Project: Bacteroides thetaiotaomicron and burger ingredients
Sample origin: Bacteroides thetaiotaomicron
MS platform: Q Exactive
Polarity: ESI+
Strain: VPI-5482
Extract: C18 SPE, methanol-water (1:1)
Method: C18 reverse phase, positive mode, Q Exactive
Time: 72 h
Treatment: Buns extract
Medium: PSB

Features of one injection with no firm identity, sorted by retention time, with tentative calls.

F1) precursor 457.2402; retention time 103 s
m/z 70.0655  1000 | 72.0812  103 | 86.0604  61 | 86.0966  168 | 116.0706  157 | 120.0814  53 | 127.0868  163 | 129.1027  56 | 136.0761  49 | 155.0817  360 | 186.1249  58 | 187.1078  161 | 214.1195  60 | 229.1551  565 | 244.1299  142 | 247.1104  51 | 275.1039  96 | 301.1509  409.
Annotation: Fragments with one fitting formula: 155.0817 C7H11N2O2+, 129.1027 C6H13N2O+, 127.0868 C6H11N2O+, 120.0814 C8H10N+, 116.0706 C5H10NO2+, 86.0966 C5H12N+, 86.0604 C4H8NO+, 72.0812 C4H10N+, 70.0655 C4H8N+. Formula: undetermined. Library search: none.

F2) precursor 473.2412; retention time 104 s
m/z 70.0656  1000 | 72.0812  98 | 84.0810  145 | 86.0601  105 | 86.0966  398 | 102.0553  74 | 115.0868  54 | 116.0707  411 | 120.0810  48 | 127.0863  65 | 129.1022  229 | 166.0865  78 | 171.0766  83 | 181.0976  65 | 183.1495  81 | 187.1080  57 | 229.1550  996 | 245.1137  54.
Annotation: Fragments with one fitting formula: 171.0766 C7H11N2O3+, 129.1022 C6H13N2O+, 116.0707 C5H10NO2+, 115.0868 C5H11N2O+, 102.0553 C4H8NO2+, 86.0966 C5H12N+, 86.0601 C4H8NO+, 84.0810 C5H10N+, 72.0812 C4H10N+, 70.0656 C4H8N+. Formula: undetermined. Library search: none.

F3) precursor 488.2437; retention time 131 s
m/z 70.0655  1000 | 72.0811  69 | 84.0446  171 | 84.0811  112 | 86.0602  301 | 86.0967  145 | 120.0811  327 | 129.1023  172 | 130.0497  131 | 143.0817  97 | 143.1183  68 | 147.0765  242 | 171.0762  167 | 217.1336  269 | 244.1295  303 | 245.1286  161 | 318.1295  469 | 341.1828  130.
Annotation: Fragments with one fitting formula: 171.0762 C7H11N2O3+, 147.0765 C5H11N2O3+, 143.1183 C7H15N2O+, 143.0817 C6H11N2O2+, 130.0497 C5H8NO3+, 129.1023 C6H13N2O+, 120.0811 C8H10N+, 86.0967 C5H12N+, 86.0602 C4H8NO+, 84.0811 C5H10N+, 84.0446 C4H6NO+, 72.0811 C4H10N+, 70.0655 C4H8N+. Candidate ion formulas, none certain: C22H38N3O7S+ (100% of fragment height). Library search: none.
